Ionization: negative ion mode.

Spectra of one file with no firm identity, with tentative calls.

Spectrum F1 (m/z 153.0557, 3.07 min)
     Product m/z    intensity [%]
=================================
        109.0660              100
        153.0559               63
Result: Tentative composition C8H9O3-. Possibly formed in the source. Confidence 0.69.
Peak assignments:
- 153.0559: C8H9O3- precursor
- 109.0660: C7H9O- (loss of CO2)

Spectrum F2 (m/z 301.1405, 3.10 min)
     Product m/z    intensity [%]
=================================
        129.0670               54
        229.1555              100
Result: Ion C13H21N2O6-, likely [M-H]- of C13H22N2O6; structure open. Likely class: Carboxylic acids and derivatives. A better scan would help confirm this. Confidence 0.93.
Peak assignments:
- 229.1555: C11H21N2O3- (loss of C2O3)
- 129.0670: C5H9N2O2-

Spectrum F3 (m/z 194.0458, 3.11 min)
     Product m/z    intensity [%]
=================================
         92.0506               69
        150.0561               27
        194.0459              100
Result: Ion C9H8NO4-, likely [M-H]- of C9H9NO4; structure open. Likely class: Benzene and substituted derivatives. Confidence 1.00.
Chance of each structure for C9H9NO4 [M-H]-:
- 4-[(2-hydroxyacetyl)amino]benzoic acid, O=C(CO)Nc1ccc(C(=O)O)cc1 (in silico) 0.16
- something else 0.84
Peak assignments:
- 194.0459: C9H8NO4- precursor
- 150.0561: C8H8NO2- (loss of CO2)
- 92.0506: C6H6N-

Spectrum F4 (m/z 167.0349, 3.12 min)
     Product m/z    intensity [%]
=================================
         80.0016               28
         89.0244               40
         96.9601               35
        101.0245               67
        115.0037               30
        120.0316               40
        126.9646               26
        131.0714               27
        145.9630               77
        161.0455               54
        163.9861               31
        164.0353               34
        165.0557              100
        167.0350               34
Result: Ion C8H7O4-, likely [M-H]- of C8H8O4; structure open. Some main peaks are unassigned, so the spectrum may be mixed.

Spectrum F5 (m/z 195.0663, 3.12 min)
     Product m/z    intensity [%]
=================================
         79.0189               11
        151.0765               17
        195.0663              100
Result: Ion formula C10H11O4-; adduct and structure open. A better scan would help confirm this. Confidence 0.98.
Peak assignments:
- 195.0663: C10H11O4- precursor
- 151.0765: C9H11O2- (loss of CO2)
- 79.0189: C5H3O-

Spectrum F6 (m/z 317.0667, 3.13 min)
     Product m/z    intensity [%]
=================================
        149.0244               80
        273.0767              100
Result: Ion C16H13O7-, likely [M-H]- of C16H14O7; structure open. A better scan would help confirm this. Confidence 0.71.
Peak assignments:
- 273.0767: C15H13O5- (loss of CO2)
- 149.0244: C8H5O3-

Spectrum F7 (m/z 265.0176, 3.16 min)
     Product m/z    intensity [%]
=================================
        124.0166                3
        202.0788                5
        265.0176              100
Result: Ion C12H9O5S-, likely [M-H]- of C12H10O5S; structure open.

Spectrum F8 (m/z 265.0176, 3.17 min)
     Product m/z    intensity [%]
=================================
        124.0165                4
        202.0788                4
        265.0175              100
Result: Ion C12H9O5S-, likely [M-H]- of C12H10O5S; structure open.

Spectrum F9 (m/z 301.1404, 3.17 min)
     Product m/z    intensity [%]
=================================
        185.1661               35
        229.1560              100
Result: Ion C13H21N2O6-, likely [M-H]- of C13H22N2O6; structure open. Likely class: Carboxylic acids and derivatives. Confidence 0.98.
Peak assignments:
- 229.1560: C11H21N2O3- (loss of C2O3)
- 185.1661: C10H21N2O-

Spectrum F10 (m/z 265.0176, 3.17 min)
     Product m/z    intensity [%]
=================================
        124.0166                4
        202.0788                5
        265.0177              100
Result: Ion C12H9O5S-, likely [M-H]- of C12H10O5S; structure open.

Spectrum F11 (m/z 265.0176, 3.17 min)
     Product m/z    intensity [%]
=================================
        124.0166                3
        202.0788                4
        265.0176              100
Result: Ion C12H9O5S-, likely [M-H]- of C12H10O5S; structure open.

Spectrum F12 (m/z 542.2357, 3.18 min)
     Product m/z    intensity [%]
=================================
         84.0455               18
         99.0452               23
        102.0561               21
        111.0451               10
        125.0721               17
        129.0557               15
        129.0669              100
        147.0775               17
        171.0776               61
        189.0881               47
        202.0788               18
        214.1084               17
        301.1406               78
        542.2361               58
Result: Tentative composition C24H36N3O11-. Confidence 0.69.
Peak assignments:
- 542.2361: C24H36N3O11- precursor
- 301.1406: C13H21N2O6-
- 214.1084: C10H16NO4-
- 189.0881: C7H13N2O4-
- 171.0776: C7H11N2O3-
- 147.0775: C5H11N2O3-
- 129.0669: C5H9N2O2-
- 129.0557: C6H9O3-
- 125.0721: C6H9N2O-
- 111.0451: C6H7O2-
- 102.0561: C4H8NO2-
- 99.0452: C5H7O2-
- 84.0455: C4H6NO-

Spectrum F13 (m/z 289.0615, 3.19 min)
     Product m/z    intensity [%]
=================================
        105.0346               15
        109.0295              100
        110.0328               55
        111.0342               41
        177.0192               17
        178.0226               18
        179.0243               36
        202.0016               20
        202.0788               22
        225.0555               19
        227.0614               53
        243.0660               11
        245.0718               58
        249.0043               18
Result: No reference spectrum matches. No confident formula. Losses from the precursor: CO2 to 245.0718. Low-mass fragments fit 109.0295 C6H5O2-.

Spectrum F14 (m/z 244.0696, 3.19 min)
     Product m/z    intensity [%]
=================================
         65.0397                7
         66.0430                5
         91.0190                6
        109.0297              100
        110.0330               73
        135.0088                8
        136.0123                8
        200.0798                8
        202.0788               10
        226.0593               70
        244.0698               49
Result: Ion formula C14H11O4-; adduct and structure open. What was isolated is the M+1 isotope of that ion.

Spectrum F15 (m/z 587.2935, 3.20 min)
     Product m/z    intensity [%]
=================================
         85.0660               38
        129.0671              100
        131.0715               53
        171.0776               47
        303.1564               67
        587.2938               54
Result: Tentative composition C26H43N4O11-. Another ion of the same compound would help confirm this. Confidence 0.76.
Peak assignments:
- 587.2938: C26H43N4O11- precursor
- 303.1564: C13H23N2O6-
- 171.0776: C7H11N2O3-
- 131.0715: C6H11O3-
- 129.0671: C5H9N2O2-
- 85.0660: C5H9O-

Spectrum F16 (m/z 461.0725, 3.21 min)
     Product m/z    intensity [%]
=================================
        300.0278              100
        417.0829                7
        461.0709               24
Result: Ion C21H17O12-, likely [M-H]- of C21H18O12; structure open. Likely class: Flavonoids. Confidence 0.84.
Peak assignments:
- 461.0709: C21H17O12- precursor
- 417.0829: C20H17O10- (loss of CO2)
- 300.0278: C15H8O7-•

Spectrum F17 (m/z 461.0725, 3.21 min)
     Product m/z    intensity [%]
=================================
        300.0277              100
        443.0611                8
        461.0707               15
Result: Ion C21H17O12-, likely [M-H]- of C21H18O12; structure open. Likely class: Flavonoids. Confidence 1.00.
Peak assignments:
- 461.0707: C21H17O12- precursor
- 443.0611: C21H15O11- (loss of H2O)
- 300.0277: C15H8O7-•

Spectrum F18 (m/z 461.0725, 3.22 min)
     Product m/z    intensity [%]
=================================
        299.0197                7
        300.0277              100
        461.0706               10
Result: Ion C21H17O12-, likely [M-H]- of C21H18O12; structure open. Likely class: Flavonoids. Confidence 1.00.
Peak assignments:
- 461.0706: C21H17O12- precursor
- 300.0277: C15H8O7-•

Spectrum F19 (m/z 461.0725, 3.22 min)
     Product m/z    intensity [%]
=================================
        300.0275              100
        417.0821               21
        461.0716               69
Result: Ion C21H17O12-, likely [M-H]- of C21H18O12; structure open. Likely class: Flavonoids. Confidence 0.84.
Peak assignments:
- 461.0716: C21H17O12- precursor
- 417.0821: C20H17O10- (loss of CO2)
- 300.0275: C15H8O7-•

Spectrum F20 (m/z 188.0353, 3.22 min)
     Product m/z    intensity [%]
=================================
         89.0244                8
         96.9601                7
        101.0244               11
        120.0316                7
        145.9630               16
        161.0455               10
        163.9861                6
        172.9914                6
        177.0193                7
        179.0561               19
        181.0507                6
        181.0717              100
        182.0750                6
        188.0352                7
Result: Tentative composition C10H6NO3-. Some main peaks are unassigned, so the spectrum may be mixed.

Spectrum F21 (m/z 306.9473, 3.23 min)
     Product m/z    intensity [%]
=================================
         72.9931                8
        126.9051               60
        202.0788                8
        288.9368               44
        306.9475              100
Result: Reads as inorganic or metal-containing ion. Confidence 0.80.

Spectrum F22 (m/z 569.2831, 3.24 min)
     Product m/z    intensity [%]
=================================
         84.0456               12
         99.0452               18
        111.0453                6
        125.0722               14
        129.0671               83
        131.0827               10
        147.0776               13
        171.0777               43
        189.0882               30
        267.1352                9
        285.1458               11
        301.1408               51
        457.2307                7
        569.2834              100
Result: Tentative composition C26H41N4O10-. Confidence 0.77.
Peak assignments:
- 569.2834: C26H41N4O10- precursor
- 457.2307: C20H33N4O8-
- 301.1408: C13H21N2O6-
- 285.1458: C13H21N2O5-
- 267.1352: C13H19N2O4-
- 189.0882: C7H13N2O4-
- 171.0777: C7H11N2O3-
- 147.0776: C5H11N2O3-
- 131.0827: C5H11N2O2-
- 129.0671: C5H9N2O2-
- 125.0722: C6H9N2O-
- 111.0453: C6H7O2-
- 99.0452: C5H7O2-
- 84.0456: C4H6NO-

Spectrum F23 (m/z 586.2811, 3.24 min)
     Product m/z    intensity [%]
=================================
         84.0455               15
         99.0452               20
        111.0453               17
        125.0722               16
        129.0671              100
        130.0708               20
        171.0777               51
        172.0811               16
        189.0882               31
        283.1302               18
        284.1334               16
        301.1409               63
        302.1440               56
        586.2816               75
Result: Ion C26H41N4O11-, likely [M-H]- of C26H42N4O11; structure open. What was isolated is the M+1 isotope of that ion. Confidence 0.85.

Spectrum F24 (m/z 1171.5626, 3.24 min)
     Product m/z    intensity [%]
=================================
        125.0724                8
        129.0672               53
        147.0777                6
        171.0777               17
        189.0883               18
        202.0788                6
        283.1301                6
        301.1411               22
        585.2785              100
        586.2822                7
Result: Tentative composition C52H83N8O22-. Another ion of the same compound would help confirm this. Confidence 0.89.
Peak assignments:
- 283.1301: C13H19N2O5-
- 189.0883: C7H13N2O4-
- 171.0777: C7H11N2O3-
- 147.0777: C5H11N2O3-
- 129.0672: C5H9N2O2-
- 125.0724: C6H9N2O-

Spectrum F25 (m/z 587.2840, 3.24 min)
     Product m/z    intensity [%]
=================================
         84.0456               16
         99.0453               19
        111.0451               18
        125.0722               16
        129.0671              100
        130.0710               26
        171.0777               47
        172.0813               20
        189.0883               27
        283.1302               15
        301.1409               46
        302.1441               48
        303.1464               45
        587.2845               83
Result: Ion C26H41N4O11-, likely [M-H]- of C26H42N4O11; structure open. What was isolated is the M+2 isotope of that ion. Confidence 0.74.

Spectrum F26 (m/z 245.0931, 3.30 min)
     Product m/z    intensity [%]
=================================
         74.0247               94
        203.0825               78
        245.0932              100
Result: [M-H]- of C13H14N2O3, probably N-Acetyltryptophan, CC(=O)NC(Cc1c[nH]c2ccccc12)C(=O)O. Confidence 0.87.
Chance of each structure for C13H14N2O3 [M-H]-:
- N-Acetyltryptophan, CC(=O)NC(Cc1c[nH]c2ccccc12)C(=O)O 0.87
- something else 0.13
Peak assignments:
- 245.0932: C13H13N2O3- precursor
- 203.0825: C11H11N2O2- (loss of C2H2O)
- 74.0247: C2H4NO2- glycinate

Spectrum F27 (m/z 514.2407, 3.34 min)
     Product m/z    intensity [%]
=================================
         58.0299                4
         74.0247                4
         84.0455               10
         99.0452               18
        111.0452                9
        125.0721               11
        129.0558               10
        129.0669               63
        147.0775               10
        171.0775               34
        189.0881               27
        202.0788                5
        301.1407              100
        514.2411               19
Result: Tentative composition C23H36N3O10-. Confidence 0.61.
Peak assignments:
- 514.2411: C23H36N3O10- precursor
- 301.1407: C13H21N2O6-
- 189.0881: C7H13N2O4-
- 171.0775: C7H11N2O3-
- 147.0775: C5H11N2O3-
- 129.0669: C5H9N2O2-
- 129.0558: C6H9O3-
- 125.0721: C6H9N2O-
- 111.0452: C6H7O2-
- 99.0452: C5H7O2-
- 84.0455: C4H6NO-
- 58.0299: C2H4NO-

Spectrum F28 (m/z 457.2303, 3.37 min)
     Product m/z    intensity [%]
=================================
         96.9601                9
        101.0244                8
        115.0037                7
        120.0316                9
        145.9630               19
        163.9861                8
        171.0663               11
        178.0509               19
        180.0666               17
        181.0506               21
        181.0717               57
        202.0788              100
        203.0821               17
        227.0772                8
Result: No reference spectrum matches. Ranked ion formulas (unconfirmed): C20H33N4O8- (73% of fragment height). Low-mass fragments fit 171.0663 C8H11O4-, 115.0037 C4H3O4-, 101.0244 C4H5O3-.

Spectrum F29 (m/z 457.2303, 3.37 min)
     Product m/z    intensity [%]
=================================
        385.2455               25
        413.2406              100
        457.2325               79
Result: Tentative composition C20H33N4O8-. Confidence 0.54.
Peak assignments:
- 457.2325: C20H33N4O8- precursor
- 413.2406: C19H33N4O6- (loss of CO2)
- 385.2455: C18H33N4O5- (loss of C2O3)
